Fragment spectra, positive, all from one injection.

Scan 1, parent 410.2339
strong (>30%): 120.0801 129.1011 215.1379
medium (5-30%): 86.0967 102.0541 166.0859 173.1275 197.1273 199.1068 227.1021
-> Fragments with one fitting formula: 102.0541 C4H8NO2+, 86.0967 C5H12N+. Possible markers: 86.0967 (leucine or isoleucine immonium). No confident formula. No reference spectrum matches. It comes off at 198 s.

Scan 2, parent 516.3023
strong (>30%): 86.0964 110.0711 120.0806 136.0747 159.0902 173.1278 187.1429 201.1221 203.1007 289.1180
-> Likely formula C23H41N5O8 ([M+H]+, ion C23H42N5O8+). This scan alone may not settle the call. It comes off at 193 s.

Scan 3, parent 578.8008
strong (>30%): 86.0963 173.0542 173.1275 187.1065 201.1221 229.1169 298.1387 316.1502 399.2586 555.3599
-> Fragments with one fitting formula: 173.0542 C6H9N2O4+, 86.0963 C5H12N+. Possible markers: 86.0963 (leucine or isoleucine immonium). No confident formula. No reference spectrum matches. It comes off at 192 s.

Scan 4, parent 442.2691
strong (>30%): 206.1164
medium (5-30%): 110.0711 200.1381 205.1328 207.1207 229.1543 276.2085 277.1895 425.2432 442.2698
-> Likely formula C25H35N3O4 ([M+H]+, ion C25H36N3O4+). It comes off at 186 s.
Structure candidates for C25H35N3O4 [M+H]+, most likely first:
- NCCCCN(CCCNC(=O)CCc1ccc(O)cc1)C(=O)CCc1ccc(O)cc1 (in silico), p=0.13
- O=C(CCc1ccc(O)cc1)NCCCCNCCCNC(=O)CCc1ccc(O)cc1 (in silico), p=0.05
- other, p=0.82

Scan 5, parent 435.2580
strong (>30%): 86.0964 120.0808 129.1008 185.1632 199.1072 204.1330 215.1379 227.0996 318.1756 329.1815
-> Fragments with one fitting formula: 86.0964 C5H12N+. Possible markers: 86.0964 (leucine or isoleucine immonium). No confident formula. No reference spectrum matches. It comes off at 177 s.

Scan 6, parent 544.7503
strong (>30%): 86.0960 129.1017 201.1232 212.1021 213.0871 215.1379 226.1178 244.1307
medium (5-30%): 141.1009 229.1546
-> Fragments with one fitting formula: 86.0960 C5H12N+. Possible markers: 86.0960 (leucine or isoleucine immonium). No confident formula. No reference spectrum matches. It comes off at 188 s.

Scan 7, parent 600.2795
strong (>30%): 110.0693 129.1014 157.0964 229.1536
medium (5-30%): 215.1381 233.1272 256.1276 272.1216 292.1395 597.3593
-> No confident formula. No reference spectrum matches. It comes off at 195 s.

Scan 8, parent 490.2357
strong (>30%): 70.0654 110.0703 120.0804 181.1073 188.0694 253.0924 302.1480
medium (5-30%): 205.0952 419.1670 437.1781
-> Fragments with one fitting formula: 110.0703 C5H8N3+, 70.0654 C4H8N+. Possible markers: 110.0703 (histidine immonium), 70.0654 (proline immonium). No confident formula. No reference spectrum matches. It comes off at 201 s.

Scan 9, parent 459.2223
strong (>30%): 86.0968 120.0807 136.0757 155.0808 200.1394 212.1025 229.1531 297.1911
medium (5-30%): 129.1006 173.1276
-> Fragments with one fitting formula: 136.0757 C8H10NO+, 86.0968 C5H12N+. Possible markers: 136.0757 (tyrosine immonium), 86.0968 (leucine or isoleucine immonium). No confident formula. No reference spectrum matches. It comes off at 193 s.

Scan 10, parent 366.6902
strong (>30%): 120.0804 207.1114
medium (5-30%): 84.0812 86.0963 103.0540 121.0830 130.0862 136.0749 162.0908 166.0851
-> Fragments with one fitting formula: 130.0862 C6H12NO2+, 103.0540 C8H7+, 86.0963 C5H12N+. No confident formula. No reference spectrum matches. It comes off at 190 s.

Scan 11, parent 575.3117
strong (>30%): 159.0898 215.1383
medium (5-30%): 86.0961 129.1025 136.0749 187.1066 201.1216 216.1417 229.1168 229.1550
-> Fragments with one fitting formula: 129.1025 C6H13N2O+, 86.0961 C5H12N+. Possible markers: 86.0961 (leucine or isoleucine immonium). No confident formula. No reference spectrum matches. It comes off at 196 s.

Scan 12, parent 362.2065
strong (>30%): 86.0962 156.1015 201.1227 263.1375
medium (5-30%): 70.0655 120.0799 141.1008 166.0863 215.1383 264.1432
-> Assigned ions: 263.1375 C14H19N2O3+, 215.1383 C10H19N2O3+, 201.1227 C9H17N2O3+, 156.1015 C8H14NO2+, 86.0962 C5H12N+, 70.0655 C4H8N+. Tentative composition C19H28N3O4+. It comes off at 183 s.
Structure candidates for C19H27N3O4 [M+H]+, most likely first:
- Val-Pro-Phe, CC(C)C(N)C(=O)N1CCCC1C(=O)NC(Cc1ccccc1)C(=O)O, p=0.12
- other, p=0.88

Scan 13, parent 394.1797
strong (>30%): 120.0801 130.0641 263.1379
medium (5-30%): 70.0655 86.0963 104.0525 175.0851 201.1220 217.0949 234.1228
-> Likely formula C19H27N3O4S ([M+H]+, ion C19H28N3O4S+). It comes off at 197 s.
Structure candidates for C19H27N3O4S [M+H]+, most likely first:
- Met-Pro-Phe, CSCCC(N)C(=O)N1CCCC1C(=O)NC(Cc1ccccc1)C(=O)O, p=0.47
- Met-Phe-Pro, CSCCC(N)C(=O)NC(Cc1ccccc1)C(=O)N1CCCC1C(=O)O, p=0.04
- other, p=0.49

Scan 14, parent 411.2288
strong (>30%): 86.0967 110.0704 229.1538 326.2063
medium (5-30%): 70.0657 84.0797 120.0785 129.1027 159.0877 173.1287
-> Fragments with one fitting formula: 110.0704 C5H8N3+, 86.0967 C5H12N+, 70.0657 C4H8N+. Possible markers: 110.0704 (histidine immonium), 86.0967 (leucine or isoleucine immonium), 70.0657 (proline immonium). No confident formula. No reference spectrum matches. It comes off at 187 s.

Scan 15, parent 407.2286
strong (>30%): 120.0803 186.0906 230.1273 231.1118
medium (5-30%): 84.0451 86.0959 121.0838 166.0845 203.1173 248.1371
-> Fragment formulas: 231.1118 C13H15N2O2+, 230.1273 C13H16N3O+, 186.0906 C12H12NO+. Likely formula C20H30N4O5 ([M+H]+, ion C20H31N4O5+). Class: Polypeptides. It comes off at 194 s.
Structure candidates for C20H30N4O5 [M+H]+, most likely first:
- Gln-Phe-Leu, CC(C)CC(NC(=O)C(Cc1ccccc1)NC(=O)C(N)CCC(N)=O)C(=O)O, p=0.10
- Gln-Phe-Ile, CCC(C)C(NC(=O)C(Cc1ccccc1)NC(=O)C(N)CCC(N)=O)C(=O)O, p=0.06
- other, p=0.84

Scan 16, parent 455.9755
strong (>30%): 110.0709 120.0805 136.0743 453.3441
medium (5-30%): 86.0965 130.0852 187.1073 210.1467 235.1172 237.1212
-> Fragments with one fitting formula: 86.0965 C5H12N+. Possible markers: 86.0965 (leucine or isoleucine immonium). No confident formula. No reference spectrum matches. It comes off at 201 s.

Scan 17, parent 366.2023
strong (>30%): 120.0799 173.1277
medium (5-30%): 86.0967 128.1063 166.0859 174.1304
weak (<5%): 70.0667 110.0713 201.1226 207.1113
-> [M+H]+ of C18H27N3O5; a weak lead is Ser-Leu-Phe, CC(C)CC(NC(=O)C(N)CO)C(=O)NC(Cc1ccccc1)C(=O)O or something close to it. It comes off at 199 s.
Structure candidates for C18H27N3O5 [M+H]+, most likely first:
- Ser-Leu-Phe, CC(C)CC(NC(=O)C(N)CO)C(=O)NC(Cc1ccccc1)C(=O)O, p=0.26
- Ser-Ile-Phe, CCC(C)C(NC(=O)C(N)CO)C(=O)NC(Cc1ccccc1)C(=O)O, p=0.07
- other, p=0.67

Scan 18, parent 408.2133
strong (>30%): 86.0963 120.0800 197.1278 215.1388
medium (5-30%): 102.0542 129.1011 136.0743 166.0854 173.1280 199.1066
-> [M+H]+ of C20H29N3O6; a weak lead is Glu-Leu-Phe, CC(C)CC(NC(=O)C(N)CCC(=O)O)C(=O)NC(Cc1ccccc1)C(=O)O or something close to it. It comes off at 198 s.
Structure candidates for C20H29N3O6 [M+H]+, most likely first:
- Glu-Leu-Phe, CC(C)CC(NC(=O)C(N)CCC(=O)O)C(=O)NC(Cc1ccccc1)C(=O)O, p=0.58
- Glu-Ile-Phe, CCC(C)C(NC(=O)C(N)CCC(=O)O)C(=O)NC(Cc1ccccc1)C(=O)O, p=0.09
- other, p=0.33

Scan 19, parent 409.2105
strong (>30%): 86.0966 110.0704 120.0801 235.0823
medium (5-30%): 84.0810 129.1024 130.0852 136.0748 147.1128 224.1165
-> Fragments with one fitting formula: 129.1024 C6H13N2O+, 110.0704 C5H8N3+, 86.0966 C5H12N+. Possible markers: 110.0704 (histidine immonium), 86.0966 (leucine or isoleucine immonium). No confident formula. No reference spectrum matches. It comes off at 182 s.

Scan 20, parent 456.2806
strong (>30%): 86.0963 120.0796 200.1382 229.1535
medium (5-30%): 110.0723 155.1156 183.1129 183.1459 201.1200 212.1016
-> Likely formula C21H37N5O6 ([M+H]+, ion C21H38N5O6+). It comes off at 195 s.

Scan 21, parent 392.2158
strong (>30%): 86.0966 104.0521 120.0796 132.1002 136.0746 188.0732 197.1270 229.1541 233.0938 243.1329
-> Tentative composition C20H30N3O5+. This scan alone may not settle the call. It comes off at 178 s.
Structure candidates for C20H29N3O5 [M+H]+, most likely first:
- Ile-Pro-Tyr, CCC(C)C(N)C(=O)N1CCCC1C(=O)NC(Cc1ccc(O)cc1)C(=O)O, p=0.07
- Leu-Pro-Tyr, CC(C)CC(N)C(=O)N1CCCC1C(=O)NC(Cc1ccc(O)cc1)C(=O)O, p=0.03
- other, p=0.90

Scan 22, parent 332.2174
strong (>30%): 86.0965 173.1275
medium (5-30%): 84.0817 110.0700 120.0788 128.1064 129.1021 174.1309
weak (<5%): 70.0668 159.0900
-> Assigned ions: 173.1275 C8H17N2O2+, 128.1064 C7H14NO+, 110.0700 C5H8N3+, 86.0965 C5H12N+. [M+H]+ of C15H29N3O5; a weak lead is Ser-Ile-Leu, CCC(C)C(NC(=O)C(N)CO)C(=O)NC(CC(C)C)C(=O)O or something close to it. It comes off at 179 s.
Structure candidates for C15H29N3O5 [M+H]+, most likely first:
- Ser-Ile-Ile, CCC(C)C(NC(=O)C(NC(=O)C(N)CO)C(C)CC)C(=O)O, p=0.16
- Ser-Ile-Leu, CCC(C)C(NC(=O)C(N)CO)C(=O)NC(CC(C)C)C(=O)O, p=0.10
- Ser-Leu-Leu, CC(C)CC(NC(=O)C(CC(C)C)NC(=O)C(N)CO)C(=O)O, p=0.04
- Ser-Leu-Ile, CCC(C)C(NC(=O)C(CC(C)C)NC(=O)C(N)CO)C(=O)O, p=0.04
- other, p=0.66

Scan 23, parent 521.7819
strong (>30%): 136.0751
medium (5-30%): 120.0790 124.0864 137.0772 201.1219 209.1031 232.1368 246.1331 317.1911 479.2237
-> No confident formula. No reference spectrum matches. It comes off at 189 s.

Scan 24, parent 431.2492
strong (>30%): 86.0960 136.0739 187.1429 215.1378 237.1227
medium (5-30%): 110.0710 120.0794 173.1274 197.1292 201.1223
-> Likely formula C19H34N4O7 ([M+H]+, ion C19H35N4O7+). This scan alone may not settle the call. It comes off at 180 s.

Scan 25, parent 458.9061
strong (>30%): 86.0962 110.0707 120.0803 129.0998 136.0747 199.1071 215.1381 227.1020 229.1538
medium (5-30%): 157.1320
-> Fragments with one fitting formula: 86.0962 C5H12N+. Possible markers: 86.0962 (leucine or isoleucine immonium). No confident formula. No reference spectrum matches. It comes off at 177 s.

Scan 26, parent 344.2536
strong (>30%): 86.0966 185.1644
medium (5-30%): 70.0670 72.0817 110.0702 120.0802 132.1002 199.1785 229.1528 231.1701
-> [M+H]+ of C17H33N3O4; a weak lead is Leu-Ile-Val, CCC(C)C(NC(=O)C(N)CC(C)C)C(=O)NC(C(=O)O)C(C)C or something close to it. It comes off at 194 s.

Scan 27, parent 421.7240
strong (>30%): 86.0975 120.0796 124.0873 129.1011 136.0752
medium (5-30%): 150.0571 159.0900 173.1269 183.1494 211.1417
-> Fragments with one fitting formula: 159.0900 C10H11N2+, 136.0752 C8H10NO+. Possible markers: 159.0900 (tryptophan immonium), 136.0752 (tyrosine immonium). No confident formula. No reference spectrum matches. It comes off at 185 s.

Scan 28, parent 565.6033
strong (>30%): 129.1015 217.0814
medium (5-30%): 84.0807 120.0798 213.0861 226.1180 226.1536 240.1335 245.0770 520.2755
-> Fragments with one fitting formula: 84.0807 C5H10N+. Possible markers: 84.0807 (lysine or pipecolate immonium). No confident formula. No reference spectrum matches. It comes off at 196 s.

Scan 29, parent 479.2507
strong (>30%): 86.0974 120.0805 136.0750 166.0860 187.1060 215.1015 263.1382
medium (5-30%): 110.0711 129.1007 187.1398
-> No confident formula. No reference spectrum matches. It comes off at 198 s.

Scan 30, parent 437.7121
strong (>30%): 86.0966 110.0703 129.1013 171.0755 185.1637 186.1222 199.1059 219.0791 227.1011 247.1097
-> Fragments with one fitting formula: 171.0755 C7H11N2O3+, 110.0703 C5H8N3+, 86.0966 C5H12N+. Possible markers: 110.0703 (histidine immonium), 86.0966 (leucine or isoleucine immonium). No confident formula. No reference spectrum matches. It comes off at 175 s.

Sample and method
Organism: Mus musculus
Instrument: impact
Preparation in this study: C18 reversed-phase UHPLC, Bruker Maxis Impact QTOF, positive polarity data-dependent MS/MS; 5 µL injection; samples in 96-well plates.
Run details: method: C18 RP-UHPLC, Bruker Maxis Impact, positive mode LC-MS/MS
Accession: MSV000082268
